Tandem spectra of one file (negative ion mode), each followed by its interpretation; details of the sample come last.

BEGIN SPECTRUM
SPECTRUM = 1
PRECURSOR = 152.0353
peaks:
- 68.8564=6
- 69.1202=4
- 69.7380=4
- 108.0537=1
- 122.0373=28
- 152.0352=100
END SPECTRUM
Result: Ion C7H6NO3-, likely [M-H]- of C7H7NO3; structure open.

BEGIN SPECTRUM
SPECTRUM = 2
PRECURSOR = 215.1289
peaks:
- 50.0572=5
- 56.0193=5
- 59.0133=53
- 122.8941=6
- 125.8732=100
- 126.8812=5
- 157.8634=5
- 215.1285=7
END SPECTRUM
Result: Ion C11H19O4-, likely [M-H]- of C11H20O4; structure open. Much of the strong signal is not assigned to this ion.

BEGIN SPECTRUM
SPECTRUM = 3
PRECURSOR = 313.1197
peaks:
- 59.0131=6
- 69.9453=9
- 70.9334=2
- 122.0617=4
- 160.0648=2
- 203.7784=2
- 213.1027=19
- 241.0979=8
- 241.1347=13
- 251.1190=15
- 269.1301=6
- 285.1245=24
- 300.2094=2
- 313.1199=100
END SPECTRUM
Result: Ion C17H17N2O4-, likely [M-H]- of C17H18N2O4; structure open. (p = 0.82).
Candidates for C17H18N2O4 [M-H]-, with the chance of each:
- C=CC1=C(C)C(=O)NC1=Cc1[nH]c(C=O)c(CCC(=O)O)c1C 30%
- C=CC1=C(C)C(=Cc2[nH]c(C=O)c(CCC(=O)O)c2C)NC1=O 22%
- something else 48%
Fragment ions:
- 59.0131: C2H3O2-
- 122.0617: C7H8NO-
- 213.1027: C13H13N2O-
- 241.0979: C14H13N2O2- (loss of C3H4O2)
- 241.1347: C15H17N2O- (loss of C2O3)
- 251.1190: C16H15N2O- (loss of CH2O3)
- 269.1301: C16H17N2O2- (loss of CO2)
- 285.1245: C16H17N2O3- (loss of CO)
- 313.1199: C17H17N2O4- (precursor)

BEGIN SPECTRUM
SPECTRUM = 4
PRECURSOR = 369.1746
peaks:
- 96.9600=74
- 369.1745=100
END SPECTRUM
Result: [M-H]- of C19H30O5S; probably epiandrosterone sulfate, CC12CCC3C(CCC4CC(OS(=O)(=O)O)CCC43C)C1CCC2=O or a near isomer. (p = 0.80).
Candidates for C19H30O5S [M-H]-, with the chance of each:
- epiandrosterone sulfate, CC12CCC3C(CCC4CC(OS(=O)(=O)O)CCC43C)C1CCC2=O 48%
- CC12CCCC1C1CC=C3CC(O)(OS(=O)(=O)O)CCC3(C)C1CC2 3%
- CC12CCC(OS(=O)(=O)O)CC1=CCC1C2CCC2(C)C(O)CCC12 3%
- something else 46%
Fragment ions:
- 96.9600: HO4S-
- 369.1745: C19H29O5S- (precursor)

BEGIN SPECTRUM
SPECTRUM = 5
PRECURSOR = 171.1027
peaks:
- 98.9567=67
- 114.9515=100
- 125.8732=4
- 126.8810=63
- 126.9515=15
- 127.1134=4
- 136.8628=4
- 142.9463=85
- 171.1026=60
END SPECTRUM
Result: Best ion formula, uncertain: C9H15O3-. The call may need more than this one scan. Much of the strong signal is not assigned to this ion.

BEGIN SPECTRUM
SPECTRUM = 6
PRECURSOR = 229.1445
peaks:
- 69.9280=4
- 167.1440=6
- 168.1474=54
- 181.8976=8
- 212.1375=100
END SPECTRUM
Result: Best ion formula, uncertain: C12H21O4-. Much of the strong signal is not assigned to this ion.

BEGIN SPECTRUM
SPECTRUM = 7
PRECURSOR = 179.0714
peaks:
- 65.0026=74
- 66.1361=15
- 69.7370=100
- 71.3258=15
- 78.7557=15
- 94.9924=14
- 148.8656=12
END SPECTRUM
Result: Ion C10H11O3-, likely [M-H]- of C10H12O3; structure open. Much of the strong signal is not assigned to this ion.

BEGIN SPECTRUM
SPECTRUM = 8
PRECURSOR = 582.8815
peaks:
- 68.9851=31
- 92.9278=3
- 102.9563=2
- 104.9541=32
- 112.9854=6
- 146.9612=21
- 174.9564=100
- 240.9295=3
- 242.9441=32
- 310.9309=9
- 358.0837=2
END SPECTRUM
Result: Reads as inorganic or metal-containing ion. (p = 0.80).

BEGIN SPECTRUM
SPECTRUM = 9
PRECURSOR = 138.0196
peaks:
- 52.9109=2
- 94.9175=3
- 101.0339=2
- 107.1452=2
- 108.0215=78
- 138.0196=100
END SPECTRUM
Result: Ion C6H4NO3-, likely [M-H]- of C6H5NO3; structure open.

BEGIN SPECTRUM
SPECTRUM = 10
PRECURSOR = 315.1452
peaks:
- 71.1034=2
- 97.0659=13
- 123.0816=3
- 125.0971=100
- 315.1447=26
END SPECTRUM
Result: Ion C15H23O7-, likely [M-H]- of C15H24O7; structure open. (p = 0.82).
Candidates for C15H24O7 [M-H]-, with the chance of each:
- O=C(O)CCCCCCCC(=O)OC1COC2C(O)COC12 (in silico) 15%
- something else 85%
Fragment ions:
- 97.0659: C6H9O-
- 125.0971: C8H13O-
- 315.1447: C15H23O7- (precursor)

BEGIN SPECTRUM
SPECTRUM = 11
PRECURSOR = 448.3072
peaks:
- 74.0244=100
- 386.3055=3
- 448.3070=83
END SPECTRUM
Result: [M-H]- of C26H43NO5; a weak lead is glycodeoxycholic acid, CC(CCC(=O)NCC(=O)O)C1CCC2C3CCC4CC(O)CCC4(C)C3CC(O)C12C or something close to it. (p = 0.62).
Candidates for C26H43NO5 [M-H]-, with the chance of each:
- glycodeoxycholic acid, CC(CCC(=O)NCC(=O)O)C1CCC2C3CCC4CC(O)CCC4(C)C3CC(O)C12C 48%
- Glycohyodeoxycholic acid, CC(CCC(=O)NCC(=O)O)C1CCC2C3CC(O)C4CC(O)CCC4(C)C3CCC12C 11%
- Glycoursodeoxycholic acid, CC(CCC(=O)NCC(=O)O)C1CCC2C3C(O)CC4CC(O)CCC4(C)C3CCC12C 6%
- CC(CCC(=O)NCC(=O)O)C1CCC2C3C(O)CC4C(O)CCCC4(C)C3CCC12C 5%
- something else 30%
Fragment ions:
- 74.0244: C2H4NO2-
- 448.3070: C26H42NO5- (precursor)

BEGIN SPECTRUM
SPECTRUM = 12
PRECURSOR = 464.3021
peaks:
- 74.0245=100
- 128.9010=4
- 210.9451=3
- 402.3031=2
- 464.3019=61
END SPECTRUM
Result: [M-H]- of C26H43NO6; probably glycocholic acid, CC(CCC(=O)NCC(=O)O)C1CCC2C3C(O)CC4CC(O)CCC4(C)C3CC(O)C12C or a near isomer. (p = 0.83).
Candidates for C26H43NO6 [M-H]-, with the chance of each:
- glycocholic acid, CC(CCC(=O)NCC(=O)O)C1CCC2C3C(O)CC4CC(O)CCC4(C)C3CC(O)C12C 30%
- CC(CCC(=O)NCC(=O)O)C1CCC2C3CC(O)C4CC(O)CCC4(C)C3CC(O)C12C 5%
- CC(CCC(=O)NCC(=O)O)C1CCC2C3C(O)CC4CC(O)CCC4(C)C3CC(C)C12O 5%
- CC(CCC(=O)NCC(=O)O)C1CCC2C3(O)CCC4CC(O)CCC4(C)C3CC(O)C12C 3%
- something else 57%
Fragment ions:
- 74.0245: C2H4NO2-
- 464.3019: C26H42NO6- (precursor)

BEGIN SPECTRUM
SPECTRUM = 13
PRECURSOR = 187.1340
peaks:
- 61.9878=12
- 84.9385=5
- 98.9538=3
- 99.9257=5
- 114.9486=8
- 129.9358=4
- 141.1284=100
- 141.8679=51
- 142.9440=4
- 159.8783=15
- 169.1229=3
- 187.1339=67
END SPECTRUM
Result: Mass differences fit CH2O2 to 141.1284.

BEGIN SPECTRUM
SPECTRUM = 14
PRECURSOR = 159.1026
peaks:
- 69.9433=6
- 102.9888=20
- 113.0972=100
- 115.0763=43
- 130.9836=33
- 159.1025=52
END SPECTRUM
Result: Best ion formula, uncertain: C8H15O3-. (p = 0.80).
Fragment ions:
- 113.0972: C7H13O- (loss of CH2O2)
- 115.0763: C6H11O2- (loss of C2H4O)
- 159.1025: C8H15O3- (precursor)

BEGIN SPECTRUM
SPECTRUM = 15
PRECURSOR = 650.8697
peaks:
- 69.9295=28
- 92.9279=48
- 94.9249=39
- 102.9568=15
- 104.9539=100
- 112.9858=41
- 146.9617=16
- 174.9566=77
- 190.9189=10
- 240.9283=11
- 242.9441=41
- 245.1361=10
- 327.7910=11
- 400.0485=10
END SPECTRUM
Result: Reads as inorganic or metal-containing ion. (p = 0.80).

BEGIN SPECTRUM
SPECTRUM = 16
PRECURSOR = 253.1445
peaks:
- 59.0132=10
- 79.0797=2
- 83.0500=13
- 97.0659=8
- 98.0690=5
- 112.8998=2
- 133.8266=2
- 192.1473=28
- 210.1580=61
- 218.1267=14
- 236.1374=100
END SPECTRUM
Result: Unknown.

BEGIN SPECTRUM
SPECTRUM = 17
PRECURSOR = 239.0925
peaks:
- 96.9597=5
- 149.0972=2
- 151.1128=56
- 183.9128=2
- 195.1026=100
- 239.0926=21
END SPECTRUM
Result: [M-H]- of C12H16O5; best candidate, uncertain: CMPF, CCCc1oc(CCC(=O)O)c(C(=O)O)c1C. (p = 0.52).
Candidates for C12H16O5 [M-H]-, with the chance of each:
- CMPF, CCCc1oc(CCC(=O)O)c(C(=O)O)c1C 52%
- 2-carboxyethyl-5-furanpentanoic acid, O=C(O)CCCCc1ccc(CCC(=O)O)o1 8%
- 5-(2-carboxyethyl)-3-methyl-4-propylfuran-2-carboxylic acid, CCCc1c(CCC(=O)O)oc(C(=O)O)c1C 4%
- 2-(1-carboxyethyl)-4-methyl-5-propylfuran-3-carboxylic acid, CCCc1oc(C(C)C(=O)O)c(C(=O)O)c1C 4%
- something else 32%
Fragment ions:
- 151.1128: C10H15O- (loss of C2O4)
- 195.1026: C11H15O3- (loss of CO2)
- 239.0926: C12H15O5- (precursor)

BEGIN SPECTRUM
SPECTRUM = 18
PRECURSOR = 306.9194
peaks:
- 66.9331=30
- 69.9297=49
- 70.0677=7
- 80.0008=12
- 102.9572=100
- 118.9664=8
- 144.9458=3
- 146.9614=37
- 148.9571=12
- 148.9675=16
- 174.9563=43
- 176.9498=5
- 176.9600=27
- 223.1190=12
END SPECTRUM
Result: Reads as inorganic or metal-containing ion. (p = 0.65).

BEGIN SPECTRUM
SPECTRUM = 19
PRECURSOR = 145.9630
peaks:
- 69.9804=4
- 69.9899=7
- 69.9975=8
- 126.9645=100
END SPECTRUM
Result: Reads as inorganic or metal-containing ion. (p = 0.65).

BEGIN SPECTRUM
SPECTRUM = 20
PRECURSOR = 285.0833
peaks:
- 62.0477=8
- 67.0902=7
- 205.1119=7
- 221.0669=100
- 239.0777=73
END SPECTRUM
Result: Mass differences fit CH2O2 to 239.0777, CH2O2 + H2O to 221.0669. Candidate ion formulas, none certain: C10H21O5S2- (score 0.76, explains 69%). If C10H21O5S2-: fragment formulas: 239.0777 C9H19O3S2-, 221.0669 C9H17O2S2-.

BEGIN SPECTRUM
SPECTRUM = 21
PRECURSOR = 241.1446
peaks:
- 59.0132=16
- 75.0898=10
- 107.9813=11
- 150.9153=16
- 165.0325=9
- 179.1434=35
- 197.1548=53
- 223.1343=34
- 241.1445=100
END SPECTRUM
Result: Tentatively the lipid FA 13:2;O2 (C13H22O4, [M-H]-). (p = 0.56).
Fragment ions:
- 59.0132: C2H3O2-
- 179.1434: C12H19O- (loss of CH2O3)
- 197.1548: C12H21O2- (loss of CO2)
- 223.1343: C13H19O3- (loss of H2O)
- 241.1445: C13H21O4- (precursor)

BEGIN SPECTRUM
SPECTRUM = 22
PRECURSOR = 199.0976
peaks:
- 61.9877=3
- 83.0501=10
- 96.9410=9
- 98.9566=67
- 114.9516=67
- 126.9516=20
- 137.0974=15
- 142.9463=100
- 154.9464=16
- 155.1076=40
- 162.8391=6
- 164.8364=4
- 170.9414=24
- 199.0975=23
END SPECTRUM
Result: Best ion formula, uncertain: C10H15O4-. Much of the strong signal is not assigned to this ion.

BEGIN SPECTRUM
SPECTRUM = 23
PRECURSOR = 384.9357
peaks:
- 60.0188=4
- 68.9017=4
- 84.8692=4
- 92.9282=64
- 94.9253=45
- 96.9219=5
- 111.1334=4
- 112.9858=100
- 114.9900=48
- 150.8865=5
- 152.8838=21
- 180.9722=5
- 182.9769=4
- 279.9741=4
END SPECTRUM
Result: Reads as inorganic or metal-containing ion. (p = 0.80).

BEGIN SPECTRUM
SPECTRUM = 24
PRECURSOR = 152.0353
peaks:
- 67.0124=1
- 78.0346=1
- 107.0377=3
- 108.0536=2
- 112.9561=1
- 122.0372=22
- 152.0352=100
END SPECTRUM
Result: Ion C7H6NO3-, likely [M-H]- of C7H7NO3; structure open.

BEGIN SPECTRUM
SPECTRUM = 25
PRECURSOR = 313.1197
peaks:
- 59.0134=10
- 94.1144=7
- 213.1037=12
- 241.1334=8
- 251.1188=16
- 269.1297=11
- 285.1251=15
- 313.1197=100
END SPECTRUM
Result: Ion C17H17N2O4-, likely [M-H]- of C17H18N2O4; structure open. (p = 0.82).
Candidates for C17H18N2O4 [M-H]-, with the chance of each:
- C=CC1=C(C)C(=O)NC1=Cc1[nH]c(C=O)c(CCC(=O)O)c1C 30%
- C=CC1=C(C)C(=Cc2[nH]c(C=O)c(CCC(=O)O)c2C)NC1=O 22%
- something else 48%
Fragment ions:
- 59.0134: C2H3O2-
- 213.1037: C13H13N2O-
- 241.1334: C15H17N2O- (loss of C2O3)
- 251.1188: C16H15N2O- (loss of CH2O3)
- 269.1297: C16H17N2O2- (loss of CO2)
- 285.1251: C16H17N2O3- (loss of CO)
- 313.1197: C17H17N2O4- (precursor)

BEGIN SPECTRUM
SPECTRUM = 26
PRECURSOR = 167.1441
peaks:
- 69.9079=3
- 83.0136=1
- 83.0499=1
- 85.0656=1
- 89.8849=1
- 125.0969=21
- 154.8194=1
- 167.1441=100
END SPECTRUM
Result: Ion C11H19O-, likely [M-H]- of C11H20O; structure open. (p = 0.89).
Candidates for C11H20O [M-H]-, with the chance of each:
- 4-prop-2-enyloct-1-en-4-ol, C=CCC(O)(CC=C)CCCC 5%
- 4,8-dimethylnona-1,7-dien-4-ol, C=CCC(C)(O)CCC=C(C)C 4%
- 4-tert-butylhepta-1,6-dien-4-ol, C=CCC(O)(CC=C)C(C)(C)C 4%
- something else 87%
Fragment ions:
- 83.0499: C5H7O- (loss of C6H12)
- 85.0656: C5H9O- (loss of C6H10)
- 125.0969: C8H13O- (loss of C3H6)
- 167.1441: C11H19O- (precursor)

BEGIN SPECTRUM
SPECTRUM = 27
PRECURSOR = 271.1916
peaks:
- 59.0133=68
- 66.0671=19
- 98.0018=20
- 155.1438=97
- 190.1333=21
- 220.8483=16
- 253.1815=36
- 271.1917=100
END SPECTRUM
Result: Ion C15H27O4-, likely [M-H]- of C15H28O4; structure open. (p = 0.89).
Fragment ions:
- 59.0133: C2H3O2-
- 98.0018: C4H2O3-•
- 155.1438: C10H19O-
- 253.1815: C15H25O3- (loss of H2O)
- 271.1917: C15H27O4- (precursor)

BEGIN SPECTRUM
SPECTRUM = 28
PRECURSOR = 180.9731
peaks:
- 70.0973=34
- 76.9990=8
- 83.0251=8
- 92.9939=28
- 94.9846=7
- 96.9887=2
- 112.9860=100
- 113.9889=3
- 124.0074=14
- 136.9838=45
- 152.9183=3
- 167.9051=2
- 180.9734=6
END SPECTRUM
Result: Reads as inorganic or metal-containing ion. (p = 0.80).

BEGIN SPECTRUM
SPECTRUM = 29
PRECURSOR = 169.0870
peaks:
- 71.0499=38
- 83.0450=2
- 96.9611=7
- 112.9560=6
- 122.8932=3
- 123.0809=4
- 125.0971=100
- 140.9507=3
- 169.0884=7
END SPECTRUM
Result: Mass differences fit CO2 to 125.0971. Candidate ion formulas, none certain: C9H13O3- (score 0.90, explains 57%). Top candidate: [M-H]- of C9H14O3. If C9H13O3-: peaks explained: 125.0971 C8H13O-, 71.0499 C4H7O-.
